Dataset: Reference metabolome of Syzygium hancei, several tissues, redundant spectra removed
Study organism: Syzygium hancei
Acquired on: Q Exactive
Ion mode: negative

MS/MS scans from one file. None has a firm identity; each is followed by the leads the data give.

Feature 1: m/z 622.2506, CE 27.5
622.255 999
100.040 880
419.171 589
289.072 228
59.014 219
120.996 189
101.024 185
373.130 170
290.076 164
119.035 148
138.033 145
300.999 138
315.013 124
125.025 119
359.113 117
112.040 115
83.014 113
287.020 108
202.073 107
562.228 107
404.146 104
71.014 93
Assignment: Best ion formula, uncertain: C30H40NO13-.
Peak formulas, by exact mass: 59.014 = C2H3O2-; 71.014 = C3H3O2-; 83.014 = C4H3O2-; 100.040 = C4H6NO2-; 101.024 = C4H5O3-; 112.040 = C5H6NO2-; 119.035 = C4H7O4-; 125.025 = C6H5O3-; 138.033 = C7H6O3-•; 202.073 = C8H12NO5-; 289.072 = C15H13O6-; 373.130 = C20H21O7-; 419.171 = C22H27O8-; 622.255 = precursor

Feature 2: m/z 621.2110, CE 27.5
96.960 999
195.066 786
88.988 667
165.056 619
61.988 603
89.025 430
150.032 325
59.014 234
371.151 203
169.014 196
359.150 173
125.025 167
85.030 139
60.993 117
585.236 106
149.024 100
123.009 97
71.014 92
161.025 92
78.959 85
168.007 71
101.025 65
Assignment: Neutral losses: HCl to 585.236. Low-mass fragments fit 149.024 C8H5O3-, 125.025 C6H5O3-, 101.025 C4H5O3-, 89.025 C3H5O3-, 85.030 C4H5O2-, 71.014 C3H3O2-, 59.014 C2H3O2-.

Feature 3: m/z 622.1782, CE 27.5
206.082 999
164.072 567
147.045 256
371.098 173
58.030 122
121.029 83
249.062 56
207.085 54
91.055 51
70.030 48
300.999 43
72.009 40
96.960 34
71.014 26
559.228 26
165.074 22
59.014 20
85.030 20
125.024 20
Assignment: Low-mass fragments fit 121.029 C7H5O2-, 91.055 C7H7-, 58.030 C2H4NO-.

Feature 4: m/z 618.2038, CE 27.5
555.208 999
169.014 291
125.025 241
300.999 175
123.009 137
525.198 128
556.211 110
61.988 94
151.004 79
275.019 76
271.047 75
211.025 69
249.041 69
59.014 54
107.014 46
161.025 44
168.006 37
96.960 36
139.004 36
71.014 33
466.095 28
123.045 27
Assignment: Best ion formula, uncertain: C26H36NO16-.

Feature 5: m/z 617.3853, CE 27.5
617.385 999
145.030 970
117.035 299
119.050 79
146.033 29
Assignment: [M-H]- of C39H54O6; a weak lead is 3-O-E-p-coumaroyl alphitolic acid, C=C(C)C1CCC2(C(=O)O)CCC3(C)C(CCC4C5(C)CC(O)C(OC(=O)C=Cc6ccc(O)cc6)C(C)(C)C5CCC43C)C12 or something close to it. Likely class: Prenol lipids.
Peak formulas, by exact mass: 117.035 = C8H5O-; 119.050 = C8H7O-; 145.030 = C9H5O2-; 617.385 = precursor
Candidates for C39H54O6 [M-H]-, with the chance of each: 0.10 3-O-cis-Coumaroylmaslinic acid, CC1(C)CCC2(C(=O)O)CCC3(C)C(=CCC4C5(C)CC(O)C(OC(=O)C=Cc6ccc(O)cc6)C(C)(C)C5CCC43C)C2C1; 0.05 CC1CCC2(C(=O)O)CCC3(C)C(=CCC4C5(C)CC(O)C(OC(=O)C=Cc6ccc(O)cc6)C(C)(C)C5CCC43C)C2C1C; 0.05 3-O-E-p-coumaroyl alphitolic acid, C=C(C)C1CCC2(C(=O)O)CCC3(C)C(CCC4C5(C)CC(O)C(OC(=O)C=Cc6ccc(O)cc6)C(C)(C)C5CCC43C)C12; 0.04 CC1CC(C(=O)O)C2CCC3(C)C(=CCC4C5(C)CC(O)C(OC(=O)C=Cc6ccc(O)cc6)C(C)(C)C5CCC43C)C2C1C; 0.76 not listed

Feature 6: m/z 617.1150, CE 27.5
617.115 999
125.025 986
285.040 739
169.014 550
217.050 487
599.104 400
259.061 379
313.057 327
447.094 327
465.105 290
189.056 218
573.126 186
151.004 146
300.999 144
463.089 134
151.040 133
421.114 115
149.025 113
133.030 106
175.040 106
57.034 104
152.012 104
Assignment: [M-H]- of C28H26O16; a weak lead is Taxillusin, O=C(OCC1OC(OC2C(=O)c3c(O)cc(O)cc3OC2c2ccc(O)c(O)c2)C(O)C(O)C1O)c1cc(O)c(O)c(O)c1 or something close to it.
Peak formulas, by exact mass: 57.034 = C3H5O-; 125.025 = C6H5O3-; 133.030 = C8H5O2-; 149.025 = C8H5O3-; 151.040 = C8H7O3-; 152.012 = C7H4O4-•; 169.014 = C7H5O5-; 175.040 = C10H7O3-; 189.056 = C11H9O3-; 217.050 = C12H9O4-; 259.061 = C14H11O5-; 285.040 = C15H9O6-; 313.057 = C13H13O9-; 421.114 = C20H21O10-; 447.094 = C21H19O11-; 463.089 = C21H19O12-; 465.105 = C21H21O12-; 573.126 = C27H25O14- loss of CO2; 599.104 = C28H23O15- loss of H2O; 617.115 = precursor

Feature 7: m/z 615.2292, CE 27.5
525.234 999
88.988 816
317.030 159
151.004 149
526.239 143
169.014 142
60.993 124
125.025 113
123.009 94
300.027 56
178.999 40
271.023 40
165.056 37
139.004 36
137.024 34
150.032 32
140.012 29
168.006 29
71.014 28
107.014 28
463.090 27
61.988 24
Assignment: Best ion formula, uncertain: C28H39O15-.
Peak formulas, by exact mass: 60.993 = CHO3-; 88.988 = C2HO4-; 125.025 = C6H5O3-; 169.014 = C7H5O5-; 525.234 = C26H37O11- loss of C2H2O4

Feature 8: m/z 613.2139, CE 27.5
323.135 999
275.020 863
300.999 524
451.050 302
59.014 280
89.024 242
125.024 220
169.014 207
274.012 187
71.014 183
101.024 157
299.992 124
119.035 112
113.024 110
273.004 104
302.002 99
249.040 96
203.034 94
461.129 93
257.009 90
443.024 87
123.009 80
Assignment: Best ion formula, uncertain: C28H37O15-.
Peak formulas, by exact mass: 59.014 = C2H3O2-; 71.014 = C3H3O2-; 89.024 = C3H5O3-; 101.024 = C4H5O3-; 113.024 = C5H5O3-; 119.035 = C4H7O4-; 125.024 = C6H5O3-; 169.014 = C7H5O5-; 249.040 = C12H9O6-; 275.020 = C13H7O7-; 323.135 = C13H23O9-
Candidates for C27H36O13 [M+HCOO]-, with the chance of each: 0.07 Guaiacylglycerol beta-sinapyl ether 7-O-glucoside, COc1cc(C(OC2OC(CO)C(O)C(O)C2O)C(CO)Oc2c(OC)cc(C=CCO)cc2OC)ccc1O; 0.03 COC(=O)C1=CCCC2C3(C)CC(C4=CC(O)OC4=O)OC(=O)C3CC(OC3OC(CO)C(O)C(O)C3O)C12C; 0.90 not listed

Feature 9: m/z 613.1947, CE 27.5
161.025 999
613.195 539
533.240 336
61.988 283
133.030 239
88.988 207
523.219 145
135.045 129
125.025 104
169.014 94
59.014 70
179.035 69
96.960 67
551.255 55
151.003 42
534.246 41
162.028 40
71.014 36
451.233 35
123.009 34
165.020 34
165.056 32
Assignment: Neutral losses: SO3 to 533.240. Low-mass fragments fit 125.025 C6H5O3-, 59.014 C2H3O2-.

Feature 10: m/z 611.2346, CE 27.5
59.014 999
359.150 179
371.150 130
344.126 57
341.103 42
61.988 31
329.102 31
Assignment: [M+CH3COO]- of C27H36O12; a weak lead is COc1cc(C2Oc3c(OC)cc(CCCOC4OC(CO)C(O)C(O)C4O)cc3C2CO)cc(OC)c1O or something close to it.
Peak formulas, by exact mass: 59.014 = C2H3O2-; 341.103 = C19H17O6-; 359.150 = C20H23O6-; 371.150 = C21H23O6-

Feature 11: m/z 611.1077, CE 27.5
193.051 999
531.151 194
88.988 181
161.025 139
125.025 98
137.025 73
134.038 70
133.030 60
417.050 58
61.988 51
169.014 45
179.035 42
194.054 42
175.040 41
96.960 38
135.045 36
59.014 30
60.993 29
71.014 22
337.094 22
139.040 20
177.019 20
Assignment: Ion C26H27O15S-, likely [M-H]- of C26H28O15S; structure open.
Peak formulas, by exact mass: 88.988 = C2HO4-; 125.025 = C6H5O3-; 133.030 = C8H5O2-; 137.025 = C7H5O3-; 161.025 = C9H5O3-; 169.014 = C7H5O5-; 175.040 = C10H7O3-; 179.035 = C9H7O4-; 193.051 = C10H9O4-; 417.050 = C16H17O11S-; 531.151 = C26H27O12- loss of SO3

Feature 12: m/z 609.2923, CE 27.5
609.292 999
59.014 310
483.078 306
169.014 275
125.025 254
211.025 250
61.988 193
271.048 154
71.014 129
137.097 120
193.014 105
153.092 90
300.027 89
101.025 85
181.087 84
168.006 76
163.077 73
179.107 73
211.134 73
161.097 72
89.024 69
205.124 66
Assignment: Best ion formula, uncertain: C31H45O12-.
Peak formulas, by exact mass: 59.014 = C2H3O2-; 71.014 = C3H3O2-; 89.024 = C3H5O3-; 101.025 = C4H5O3-; 125.025 = C6H5O3-; 137.097 = C9H13O-; 153.092 = C9H13O2-; 161.097 = C11H13O-; 163.077 = C10H11O2-; 168.006 = C7H4O5-•; 169.014 = C7H5O5-; 179.107 = C11H15O2-; 181.087 = C10H13O3-; 193.014 = C9H5O5-; 205.124 = C13H17O2-; 211.025 = C9H7O6-; 211.134 = C12H19O3-; 609.292 = precursor

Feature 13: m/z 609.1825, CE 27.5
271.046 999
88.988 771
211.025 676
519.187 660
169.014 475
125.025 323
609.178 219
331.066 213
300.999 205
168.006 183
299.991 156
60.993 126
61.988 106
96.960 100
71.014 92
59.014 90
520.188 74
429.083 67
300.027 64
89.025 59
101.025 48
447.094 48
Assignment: Best ion formula, uncertain: C28H33O15-.
Peak formulas, by exact mass: 59.014 = C2H3O2-; 60.993 = CHO3-; 71.014 = C3H3O2-; 88.988 = C2HO4-; 89.025 = C3H5O3-; 101.025 = C4H5O3-; 125.025 = C6H5O3-; 168.006 = C7H4O5-•; 169.014 = C7H5O5-; 211.025 = C9H7O6-; 271.046 = C11H11O8-; 429.083 = C21H17O10-; 447.094 = C21H19O11-; 519.187 = C26H31O11- loss of C2H2O4; 609.178 = precursor

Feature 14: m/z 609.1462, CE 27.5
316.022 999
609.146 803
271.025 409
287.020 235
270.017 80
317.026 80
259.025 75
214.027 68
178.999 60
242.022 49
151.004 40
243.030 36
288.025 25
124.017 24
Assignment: [M-H]- of C27H30O16; a weak lead is CC1OC(OC2C(Oc3c(-c4cc(O)c(O)c(O)c4)oc4cc(O)cc(O)c4c3=O)OC(C)C(O)C2O)C(O)C(O)C1O or something close to it. Likely class: Flavonoids.
Peak formulas, by exact mass: 259.025 = C13H7O6-; 316.022 = C15H8O8-•; 609.146 = precursor
Candidates for C27H30O16 [M-H]-, with the chance of each: 0.26 CC1OC(OC2C(Oc3c(-c4cc(O)c(O)c(O)c4)oc4cc(O)cc(O)c4c3=O)OC(C)C(O)C2O)C(O)C(O)C1O; 0.05 CC1OC(OC2C(C)OC(Oc3c(-c4cc(O)c(O)c(O)c4)oc4cc(O)cc(O)c4c3=O)C(O)C2O)C(O)C(O)C1O; 0.04 O=c1c(OC2CC(O)C(O)C(COC3OC(CO)CC(O)C3O)O2)c(-c2cc(O)c(O)c(O)c2)oc2cc(O)cc(O)c12; 0.65 not listed

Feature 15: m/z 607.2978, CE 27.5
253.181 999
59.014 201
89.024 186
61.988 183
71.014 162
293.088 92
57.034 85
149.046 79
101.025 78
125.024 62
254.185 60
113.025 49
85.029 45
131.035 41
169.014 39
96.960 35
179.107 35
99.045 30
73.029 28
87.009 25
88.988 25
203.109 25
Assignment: Best ion formula, uncertain: C28H47O14-.
Peak formulas, by exact mass: 57.034 = C3H5O-; 59.014 = C2H3O2-; 71.014 = C3H3O2-; 85.029 = C4H5O2-; 89.024 = C3H5O3-; 101.025 = C4H5O3-; 113.025 = C5H5O3-; 125.024 = C6H5O3-; 131.035 = C5H7O4-; 149.046 = C5H9O5-; 253.181 = C15H25O3-; 293.088 = C11H17O9-
